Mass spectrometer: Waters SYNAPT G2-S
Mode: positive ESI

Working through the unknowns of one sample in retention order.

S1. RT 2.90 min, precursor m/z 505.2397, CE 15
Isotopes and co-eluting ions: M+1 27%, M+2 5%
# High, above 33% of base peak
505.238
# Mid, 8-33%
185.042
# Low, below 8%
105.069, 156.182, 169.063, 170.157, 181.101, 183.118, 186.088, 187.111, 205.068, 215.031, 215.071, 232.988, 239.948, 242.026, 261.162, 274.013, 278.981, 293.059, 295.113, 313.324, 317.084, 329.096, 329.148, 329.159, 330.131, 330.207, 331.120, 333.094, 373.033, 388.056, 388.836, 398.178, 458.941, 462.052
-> Ion formula probably C25H38NaO9+. Estimated probability 0.54.
Peaks:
  m/z 105.069 C8H9+
  m/z 169.063 C10H10NaO+
  m/z 181.101 C14H13+
  m/z 183.118 C14H15+
  m/z 185.042 C6H10NaO5+
  m/z 187.111 C13H15O+
  m/z 205.068 C6H14NaO6+
  m/z 215.031 C10H8NaO4+
  m/z 215.071 C13H11O3+
  m/z 317.084 C11H18NaO9+
  m/z 333.094 C15H18NaO7+
  m/z 505.238 precursor

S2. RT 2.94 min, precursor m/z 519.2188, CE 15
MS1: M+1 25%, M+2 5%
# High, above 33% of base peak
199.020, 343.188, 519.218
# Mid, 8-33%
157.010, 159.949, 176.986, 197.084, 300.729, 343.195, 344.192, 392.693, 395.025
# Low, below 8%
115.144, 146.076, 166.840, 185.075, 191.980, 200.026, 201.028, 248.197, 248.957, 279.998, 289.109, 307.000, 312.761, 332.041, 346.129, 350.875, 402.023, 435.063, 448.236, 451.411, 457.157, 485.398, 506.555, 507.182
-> Ion formula probably C25H36NaO10+. This scan alone may not settle the call.

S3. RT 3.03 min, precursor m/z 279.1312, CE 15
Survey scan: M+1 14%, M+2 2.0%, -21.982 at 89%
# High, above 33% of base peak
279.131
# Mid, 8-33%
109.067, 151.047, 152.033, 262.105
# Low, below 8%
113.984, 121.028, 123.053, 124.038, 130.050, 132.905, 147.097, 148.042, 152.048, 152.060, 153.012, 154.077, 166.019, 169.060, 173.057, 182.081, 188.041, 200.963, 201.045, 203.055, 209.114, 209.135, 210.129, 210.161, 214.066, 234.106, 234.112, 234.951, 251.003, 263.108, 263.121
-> Ion formula probably C12H20N2NaO4+. Estimated probability 0.57.
Peaks:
  m/z 121.028 C7H5O2+
  m/z 123.053 C4H8N2NaO+
  m/z 130.050 C5H8NO3+
  m/z 151.047 C5H8N2NaO2+
  m/z 152.033 C5H7NNaO3+
  m/z 169.060 C7H9N2O3+
  m/z 209.114 C10H18NaO3+ loss of C2H2N2O
  m/z 234.112 C11H17NNaO3+ loss of CH3NO
  m/z 262.105 C12H17NNaO4+ loss of NH3
  m/z 279.131 precursor

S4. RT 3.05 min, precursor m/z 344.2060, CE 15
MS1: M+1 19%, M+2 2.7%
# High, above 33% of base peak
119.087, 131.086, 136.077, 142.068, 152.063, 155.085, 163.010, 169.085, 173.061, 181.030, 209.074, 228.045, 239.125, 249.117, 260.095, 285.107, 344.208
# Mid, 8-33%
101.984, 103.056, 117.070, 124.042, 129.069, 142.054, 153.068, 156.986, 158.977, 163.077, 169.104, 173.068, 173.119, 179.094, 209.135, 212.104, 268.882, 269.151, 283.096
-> Ion formula probably C17H30NO6+. This scan alone may not settle the call. Some main peaks are unassigned, so the spectrum may be mixed.

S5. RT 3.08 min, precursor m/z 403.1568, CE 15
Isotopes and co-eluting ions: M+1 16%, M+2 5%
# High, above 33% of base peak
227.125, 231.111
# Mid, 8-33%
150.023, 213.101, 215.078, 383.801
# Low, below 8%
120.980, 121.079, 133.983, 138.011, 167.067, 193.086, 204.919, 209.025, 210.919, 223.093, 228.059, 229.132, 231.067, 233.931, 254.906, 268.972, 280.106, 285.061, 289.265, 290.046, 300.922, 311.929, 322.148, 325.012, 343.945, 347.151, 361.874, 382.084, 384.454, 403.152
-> Composition C16H28NaO10+; not identified further. This scan alone may not settle the call. Estimated probability 0.93.
Peaks:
  m/z 167.067 C7H12NaO3+
  m/z 193.086 C11H13O3+
  m/z 223.093 C10H16NaO4+
  m/z 227.125 C10H20NaO4+
  m/z 231.067 C13H11O4+
  m/z 285.061 C10H14NaO8+

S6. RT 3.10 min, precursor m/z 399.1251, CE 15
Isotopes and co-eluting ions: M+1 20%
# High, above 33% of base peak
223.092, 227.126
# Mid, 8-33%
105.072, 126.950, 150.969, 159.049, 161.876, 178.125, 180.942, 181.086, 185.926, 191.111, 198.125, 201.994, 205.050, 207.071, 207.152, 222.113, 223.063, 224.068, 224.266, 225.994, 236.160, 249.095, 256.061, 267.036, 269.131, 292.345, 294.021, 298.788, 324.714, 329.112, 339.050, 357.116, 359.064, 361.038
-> Losses from the precursor: C2H2O to 357.116, C6H8O6 to 223.092.

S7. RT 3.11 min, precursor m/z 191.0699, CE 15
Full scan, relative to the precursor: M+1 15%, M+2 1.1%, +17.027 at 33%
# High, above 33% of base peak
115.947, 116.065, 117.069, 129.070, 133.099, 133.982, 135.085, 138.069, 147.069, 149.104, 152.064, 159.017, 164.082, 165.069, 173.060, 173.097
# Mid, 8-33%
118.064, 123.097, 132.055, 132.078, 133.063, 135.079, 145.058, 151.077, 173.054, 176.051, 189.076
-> Ion formula probably C11H11O3+. Some main peaks are unassigned, so the spectrum may be mixed.

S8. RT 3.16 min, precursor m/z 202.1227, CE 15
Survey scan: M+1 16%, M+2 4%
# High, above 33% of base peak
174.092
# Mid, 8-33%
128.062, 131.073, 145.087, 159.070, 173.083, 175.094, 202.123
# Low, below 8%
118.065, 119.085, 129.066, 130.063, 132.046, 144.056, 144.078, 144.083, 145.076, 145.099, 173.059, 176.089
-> Ion formula probably C13H16NO+. This scan alone may not settle the call. Estimated probability 0.86.
Possible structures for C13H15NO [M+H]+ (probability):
  6-ethoxy-2,4-dimethylquinoline, CCOc1ccc2nc(C)cc(C)c2c1: 0.24
  not listed: 0.76
Peaks:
  m/z 119.085 C9H11+ loss of C4H5NO
  m/z 174.092 C11H12NO+ loss of C2H4
  m/z 202.123 precursor
